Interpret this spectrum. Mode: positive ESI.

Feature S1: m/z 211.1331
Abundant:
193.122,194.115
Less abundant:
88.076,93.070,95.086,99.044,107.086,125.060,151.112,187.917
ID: Likely formula C12H18O3 ([M+H]+, ion C12H19O3+). Elutes at 164 s.
Fragment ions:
93.070 C7H9+ (loss of C5H10O3)
95.086 C7H11+ (loss of C5H8O3)
99.044 C5H7O2+ (loss of C7H12O)
107.086 C8H11+ (loss of C4H8O3)
125.060 C7H9O2+ (loss of C5H10O)
151.112 C10H15O+ (loss of C2H4O2)
193.122 C12H17O2+ (loss of H2O)

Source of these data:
Sample origin: Homo sapiens
MS platform: Q Exactive
Study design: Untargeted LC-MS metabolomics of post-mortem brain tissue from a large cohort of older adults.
Material: brain tissue
Project: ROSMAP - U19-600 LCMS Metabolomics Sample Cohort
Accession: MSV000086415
